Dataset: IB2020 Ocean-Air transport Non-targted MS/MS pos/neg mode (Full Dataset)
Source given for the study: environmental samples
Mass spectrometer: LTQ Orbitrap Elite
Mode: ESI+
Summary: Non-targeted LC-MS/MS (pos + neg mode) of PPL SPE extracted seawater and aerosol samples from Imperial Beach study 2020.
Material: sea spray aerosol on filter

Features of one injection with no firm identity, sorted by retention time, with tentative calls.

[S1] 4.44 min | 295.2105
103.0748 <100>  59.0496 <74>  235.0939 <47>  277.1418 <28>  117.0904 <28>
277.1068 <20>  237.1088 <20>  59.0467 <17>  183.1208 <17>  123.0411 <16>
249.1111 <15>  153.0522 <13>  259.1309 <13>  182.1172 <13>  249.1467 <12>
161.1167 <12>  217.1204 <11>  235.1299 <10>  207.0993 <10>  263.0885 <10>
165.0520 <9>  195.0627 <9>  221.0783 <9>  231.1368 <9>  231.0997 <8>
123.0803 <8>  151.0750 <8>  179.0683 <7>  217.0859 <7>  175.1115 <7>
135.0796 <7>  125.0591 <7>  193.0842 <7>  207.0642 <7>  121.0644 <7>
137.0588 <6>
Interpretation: Ion C14H31O6+, likely [M+H]+ of C14H30O6; structure open.

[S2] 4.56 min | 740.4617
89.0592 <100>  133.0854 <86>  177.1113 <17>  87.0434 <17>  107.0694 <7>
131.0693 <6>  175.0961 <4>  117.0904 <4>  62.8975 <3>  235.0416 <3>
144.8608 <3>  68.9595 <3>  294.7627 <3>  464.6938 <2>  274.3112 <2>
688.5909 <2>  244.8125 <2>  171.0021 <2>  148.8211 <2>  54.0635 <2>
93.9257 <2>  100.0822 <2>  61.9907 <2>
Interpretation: [M+NH4]+ of C32H66O17, probably HO-PEG16-OH, OCCOCCOCCOCCOCCOCCOCCOCCOCCOCCOCCOCCOCCOCCOCCOCCO. Class: Organooxygen compounds. Estimated probability 0.83.
Candidates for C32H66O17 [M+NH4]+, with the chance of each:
HO-PEG16-OH, OCCOCCOCCOCCOCCOCCOCCOCCOCCOCCOCCOCCOCCOCCOCCOCCO 0.83
none of these 0.17
Peak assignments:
m/z 177.1113 C8H17O4+
m/z 175.0961 C8H15O4+
m/z 133.0854 C6H13O3+
m/z 131.0693 C6H11O3+
m/z 107.0694 C4H11O3+
m/z 89.0592 C4H9O2+
m/z 87.0434 C4H7O2+

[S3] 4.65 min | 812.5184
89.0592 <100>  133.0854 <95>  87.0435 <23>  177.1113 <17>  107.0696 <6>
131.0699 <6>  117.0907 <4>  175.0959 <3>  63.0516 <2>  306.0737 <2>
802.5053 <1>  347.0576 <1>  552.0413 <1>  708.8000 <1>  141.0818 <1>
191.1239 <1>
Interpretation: Ion C36H78NO18+, likely [M+NH4]+ of C36H74O18; structure open. Class: Organooxygen compounds. Estimated probability 0.89.
Candidates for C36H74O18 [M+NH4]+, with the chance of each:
CCC(COCCOCCOCCOCCOCCO)(COCCOCCOCCOCCOCCO)COCCOCCOCCOCCOCCO 0.30
CCC(COCCOCCOCCOCCO)(COCCOCCOCCOCCO)COCCOCCOCCOCCOCCOCCOCCO (in silico) 0.05
CCC(CO)(COCCOCCOCCOCCOCCOCCOCCO)COCCOCCOCCOCCOCCOCCOCCOCCO (in silico) 0.04
none of these 0.61
Peak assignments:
m/z 177.1113 C8H17O4+
m/z 133.0854 C6H13O3+
m/z 131.0699 C6H11O3+
m/z 117.0907 C6H13O2+
m/z 107.0696 C4H11O3+
m/z 89.0592 C4H9O2+
m/z 87.0435 C4H7O2+

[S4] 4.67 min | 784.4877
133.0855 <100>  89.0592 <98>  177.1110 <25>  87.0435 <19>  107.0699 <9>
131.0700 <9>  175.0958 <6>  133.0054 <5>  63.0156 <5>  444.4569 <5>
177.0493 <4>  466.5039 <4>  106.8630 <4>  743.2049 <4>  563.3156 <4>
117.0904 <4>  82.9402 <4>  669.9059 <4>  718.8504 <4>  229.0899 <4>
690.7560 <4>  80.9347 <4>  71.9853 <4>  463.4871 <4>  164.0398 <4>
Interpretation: [M+NH4]+ of C34H70O18, probably HO-PEG17-OH, OCCOCCOCCOCCOCCOCCOCCOCCOCCOCCOCCOCCOCCOCCOCCOCCOCCO. Estimated probability 0.85.
Candidates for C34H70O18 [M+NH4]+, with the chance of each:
HO-PEG17-OH, OCCOCCOCCOCCOCCOCCOCCOCCOCCOCCOCCOCCOCCOCCOCCOCCOCCO 0.85
none of these 0.15
Peak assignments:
m/z 177.1110 C8H17O4+
m/z 175.0958 C8H15O4+
m/z 133.0855 C6H13O3+
m/z 131.0700 C6H11O3+
m/z 117.0904 C6H13O2+
m/z 107.0699 C4H11O3+
m/z 89.0592 C4H9O2+
m/z 87.0435 C4H7O2+

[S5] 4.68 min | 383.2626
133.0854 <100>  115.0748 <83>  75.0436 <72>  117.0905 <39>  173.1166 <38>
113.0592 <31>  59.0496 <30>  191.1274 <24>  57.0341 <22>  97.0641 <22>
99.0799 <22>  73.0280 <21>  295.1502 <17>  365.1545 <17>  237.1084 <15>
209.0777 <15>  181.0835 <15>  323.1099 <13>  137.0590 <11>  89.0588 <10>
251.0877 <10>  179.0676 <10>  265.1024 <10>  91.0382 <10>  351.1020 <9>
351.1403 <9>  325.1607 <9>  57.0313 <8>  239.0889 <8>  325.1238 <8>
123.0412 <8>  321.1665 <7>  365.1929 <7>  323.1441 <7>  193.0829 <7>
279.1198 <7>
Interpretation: Ion C18H39O8+, likely [M+H]+ of C18H38O8; structure open. Estimated probability 0.90.
Peak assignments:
m/z 191.1274 C9H19O4+
m/z 173.1166 C9H17O3+
m/z 137.0590 C8H9O2+
m/z 133.0854 C6H13O3+
m/z 117.0905 C6H13O2+
m/z 115.0748 C6H11O2+
m/z 113.0592 C6H9O2+
m/z 99.0799 C6H11O+
m/z 97.0641 C6H9O+
m/z 91.0382 C3H7O3+
m/z 89.0588 C4H9O2+
m/z 75.0436 C3H7O2+
m/z 73.0280 C3H5O2+
m/z 59.0496 C3H7O+
m/z 57.0341 C3H5O+

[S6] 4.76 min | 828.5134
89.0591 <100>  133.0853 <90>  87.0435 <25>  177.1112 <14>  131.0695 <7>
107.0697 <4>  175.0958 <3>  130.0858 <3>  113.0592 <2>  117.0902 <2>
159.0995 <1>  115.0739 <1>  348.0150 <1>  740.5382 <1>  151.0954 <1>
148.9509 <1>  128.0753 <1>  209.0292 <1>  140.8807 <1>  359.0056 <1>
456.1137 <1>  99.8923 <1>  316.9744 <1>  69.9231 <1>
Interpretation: Tentatively OCCOCCOCCOCCOCCOCCOCCOCCOCCOCCOCCOCCOCCOCCOCCOCCOCCOCCO (C36H74O19, [M+NH4]+). Class: Organooxygen compounds. Estimated probability 0.70.
Candidates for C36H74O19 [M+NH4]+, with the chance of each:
OCCOCCOCCOCCOCCOCCOCCOCCOCCOCCOCCOCCOCCOCCOCCOCCOCCOCCO 0.70
none of these 0.30
Peak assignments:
m/z 177.1112 C8H17O4+
m/z 133.0853 C6H13O3+
m/z 131.0695 C6H11O3+
m/z 107.0697 C4H11O3+
m/z 89.0591 C4H9O2+
m/z 87.0435 C4H7O2+

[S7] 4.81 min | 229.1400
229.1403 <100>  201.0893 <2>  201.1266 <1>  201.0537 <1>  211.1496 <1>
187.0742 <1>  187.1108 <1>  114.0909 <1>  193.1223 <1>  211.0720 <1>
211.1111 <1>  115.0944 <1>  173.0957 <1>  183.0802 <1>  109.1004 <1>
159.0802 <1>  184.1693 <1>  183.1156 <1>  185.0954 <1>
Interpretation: Ion formula C10H22NaO4+; adduct and structure open. Another ion of the same compound would help confirm this.

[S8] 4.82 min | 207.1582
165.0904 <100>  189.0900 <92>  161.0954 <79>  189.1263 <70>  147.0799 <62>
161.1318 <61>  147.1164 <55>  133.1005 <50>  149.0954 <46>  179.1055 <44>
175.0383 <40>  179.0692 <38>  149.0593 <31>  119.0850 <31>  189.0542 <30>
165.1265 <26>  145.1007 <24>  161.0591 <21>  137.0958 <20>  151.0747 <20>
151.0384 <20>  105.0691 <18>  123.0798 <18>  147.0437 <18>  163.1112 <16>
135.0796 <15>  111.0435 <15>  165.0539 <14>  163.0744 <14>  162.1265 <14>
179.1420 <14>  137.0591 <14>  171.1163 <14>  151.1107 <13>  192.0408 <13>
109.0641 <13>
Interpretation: Ion formula C10H23O4+; adduct and structure open. A better scan would help confirm this.

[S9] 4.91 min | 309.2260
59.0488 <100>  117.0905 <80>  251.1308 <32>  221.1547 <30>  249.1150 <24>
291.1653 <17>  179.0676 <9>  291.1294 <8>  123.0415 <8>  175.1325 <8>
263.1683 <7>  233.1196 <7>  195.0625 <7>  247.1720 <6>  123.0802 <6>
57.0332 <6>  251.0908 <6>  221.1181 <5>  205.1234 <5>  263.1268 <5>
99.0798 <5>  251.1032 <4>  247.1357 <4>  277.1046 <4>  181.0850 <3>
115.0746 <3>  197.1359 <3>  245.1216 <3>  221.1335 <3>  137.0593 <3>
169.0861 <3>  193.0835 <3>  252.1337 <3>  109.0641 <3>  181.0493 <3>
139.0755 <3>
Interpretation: Likely PPG (5), CC(O)COC(C)COC(C)COC(C)COC(C)CO or a close isomer (C15H32O6, [M+H]+). Class: Organooxygen compounds. A better scan would help confirm this. Estimated probability 0.73.
Candidates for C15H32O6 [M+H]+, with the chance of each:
PPG (5), CC(O)COC(C)COC(C)COC(C)COC(C)CO 0.39
none of these 0.61
Peak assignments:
m/z 175.1325 C9H19O3+
m/z 123.0802 C8H11O+
m/z 117.0905 C6H13O2+
m/z 99.0798 C6H11O+
m/z 59.0488 C3H7O+
m/z 57.0332 C3H5O+

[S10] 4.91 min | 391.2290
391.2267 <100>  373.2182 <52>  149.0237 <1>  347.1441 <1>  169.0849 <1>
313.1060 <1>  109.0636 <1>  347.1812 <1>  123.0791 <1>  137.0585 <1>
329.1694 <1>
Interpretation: Ion formula probably C17H36NaO8+. Estimated probability 0.54.
Peak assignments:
m/z 391.2267 C17H36NaO8+ (precursor)
m/z 373.2182 C17H34NaO7+

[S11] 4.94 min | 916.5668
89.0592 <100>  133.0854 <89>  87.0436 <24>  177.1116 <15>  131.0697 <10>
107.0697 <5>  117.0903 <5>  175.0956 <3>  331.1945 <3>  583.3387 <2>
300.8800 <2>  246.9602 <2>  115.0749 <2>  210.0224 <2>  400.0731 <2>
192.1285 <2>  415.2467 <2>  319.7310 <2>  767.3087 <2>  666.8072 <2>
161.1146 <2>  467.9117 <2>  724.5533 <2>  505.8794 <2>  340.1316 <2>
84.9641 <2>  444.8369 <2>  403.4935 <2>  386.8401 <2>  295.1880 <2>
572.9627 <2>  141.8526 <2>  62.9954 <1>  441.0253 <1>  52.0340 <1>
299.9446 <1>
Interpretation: [M+NH4]+ of C40H82O21, probably OCCOCCOCCOCCOCCOCCOCCOCCOCCOCCOCCOCCOCCOCCOCCOCCOCCOCCOCCOCCO. Class: Organooxygen compounds. Estimated probability 0.76.
Candidates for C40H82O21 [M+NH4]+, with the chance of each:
OCCOCCOCCOCCOCCOCCOCCOCCOCCOCCOCCOCCOCCOCCOCCOCCOCCOCCOCCOCCO 0.76
none of these 0.24
Peak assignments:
m/z 177.1116 C8H17O4+
m/z 133.0854 C6H13O3+
m/z 131.0697 C6H11O3+
m/z 117.0903 C6H13O2+
m/z 107.0697 C4H11O3+
m/z 89.0592 C4H9O2+
m/z 87.0436 C4H7O2+

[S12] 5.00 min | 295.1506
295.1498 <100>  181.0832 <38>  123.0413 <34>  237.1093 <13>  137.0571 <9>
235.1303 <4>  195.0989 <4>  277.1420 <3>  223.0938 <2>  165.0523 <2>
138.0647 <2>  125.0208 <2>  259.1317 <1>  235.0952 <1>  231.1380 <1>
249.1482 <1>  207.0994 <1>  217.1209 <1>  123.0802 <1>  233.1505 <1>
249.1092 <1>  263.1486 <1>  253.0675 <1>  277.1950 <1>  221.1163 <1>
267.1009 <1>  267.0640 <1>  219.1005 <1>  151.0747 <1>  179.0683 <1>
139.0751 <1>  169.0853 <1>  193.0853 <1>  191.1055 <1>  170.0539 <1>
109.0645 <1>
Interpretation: Ion formula probably C14H24NaO5+. Estimated probability 0.75.
Peak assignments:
m/z 295.1498 C14H24NaO5+ (precursor)
m/z 237.1093 C11H18NaO4+
m/z 235.1303 C12H20NaO3+
m/z 223.0938 C10H16NaO4+
m/z 195.0989 C9H16NaO3+
m/z 181.0832 C8H14NaO3+
m/z 165.0523 C7H10NaO3+
m/z 137.0571 C6H10NaO2+
m/z 123.0413 C5H8NaO2+

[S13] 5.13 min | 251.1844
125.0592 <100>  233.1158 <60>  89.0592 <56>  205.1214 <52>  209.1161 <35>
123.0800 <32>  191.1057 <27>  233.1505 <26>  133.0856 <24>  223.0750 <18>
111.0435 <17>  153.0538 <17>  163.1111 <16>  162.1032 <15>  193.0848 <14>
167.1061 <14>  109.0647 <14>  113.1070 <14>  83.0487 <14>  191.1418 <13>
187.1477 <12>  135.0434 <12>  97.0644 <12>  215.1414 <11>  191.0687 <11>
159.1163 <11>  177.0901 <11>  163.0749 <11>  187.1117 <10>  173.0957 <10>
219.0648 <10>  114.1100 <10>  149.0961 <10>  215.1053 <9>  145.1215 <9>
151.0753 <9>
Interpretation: Ion formula C12H27O5+; adduct and structure open. A better scan would help confirm this.

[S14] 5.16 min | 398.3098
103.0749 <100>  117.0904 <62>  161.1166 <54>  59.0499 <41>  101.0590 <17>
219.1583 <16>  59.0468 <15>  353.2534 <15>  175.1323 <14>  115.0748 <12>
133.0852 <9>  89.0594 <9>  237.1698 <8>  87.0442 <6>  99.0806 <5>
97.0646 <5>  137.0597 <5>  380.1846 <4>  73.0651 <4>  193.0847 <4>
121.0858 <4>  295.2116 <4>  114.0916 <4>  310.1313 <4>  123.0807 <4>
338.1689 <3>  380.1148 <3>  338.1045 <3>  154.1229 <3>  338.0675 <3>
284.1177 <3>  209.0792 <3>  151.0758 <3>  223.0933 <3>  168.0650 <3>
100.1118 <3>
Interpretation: Ion C19H44NO7+, likely [M+NH4]+ of C19H40O7; structure open. Estimated probability 0.82.
Peak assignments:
m/z 175.1323 C9H19O3+
m/z 161.1166 C8H17O3+
m/z 137.0597 C8H9O2+
m/z 133.0852 C6H13O3+
m/z 117.0904 C6H13O2+
m/z 115.0748 C6H11O2+
m/z 103.0749 C5H11O2+
m/z 101.0590 C5H9O2+
m/z 99.0806 C6H11O+
m/z 97.0646 C6H9O+
m/z 89.0594 C4H9O2+
m/z 87.0442 C4H7O2+
m/z 73.0651 C4H9O+
m/z 59.0499 C3H7O+

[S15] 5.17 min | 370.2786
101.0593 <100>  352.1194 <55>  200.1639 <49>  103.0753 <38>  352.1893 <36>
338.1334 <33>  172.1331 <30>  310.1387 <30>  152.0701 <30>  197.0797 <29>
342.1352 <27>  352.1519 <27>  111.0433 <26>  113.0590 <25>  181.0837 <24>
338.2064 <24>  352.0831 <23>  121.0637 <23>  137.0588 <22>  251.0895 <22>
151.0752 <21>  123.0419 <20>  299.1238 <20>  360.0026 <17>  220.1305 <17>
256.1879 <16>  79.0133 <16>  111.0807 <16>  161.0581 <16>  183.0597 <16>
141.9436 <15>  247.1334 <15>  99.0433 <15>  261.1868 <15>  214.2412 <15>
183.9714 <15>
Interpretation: Ion formula probably C17H40NO7+. Another ion of the same compound would help confirm this.

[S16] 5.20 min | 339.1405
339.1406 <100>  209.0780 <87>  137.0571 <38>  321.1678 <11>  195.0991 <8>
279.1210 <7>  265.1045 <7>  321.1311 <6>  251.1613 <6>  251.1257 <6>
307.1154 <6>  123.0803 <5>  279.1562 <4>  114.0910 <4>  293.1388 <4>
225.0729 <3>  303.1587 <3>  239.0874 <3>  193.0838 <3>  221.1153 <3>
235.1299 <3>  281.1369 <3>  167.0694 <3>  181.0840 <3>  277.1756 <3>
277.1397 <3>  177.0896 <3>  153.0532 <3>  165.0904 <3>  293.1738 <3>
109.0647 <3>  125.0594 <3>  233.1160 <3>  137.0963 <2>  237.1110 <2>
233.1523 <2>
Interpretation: Ion formula probably C15H24NaO7+. Estimated probability 0.88.
Peak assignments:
m/z 339.1406 C15H24NaO7+ (precursor)
m/z 279.1210 C15H19O5+
m/z 265.1045 C12H18NaO5+
m/z 251.1613 C13H24NaO3+
m/z 209.0780 C9H14NaO4+
m/z 195.0991 C9H16NaO3+
m/z 137.0571 C6H10NaO2+
m/z 123.0803 C8H11O+
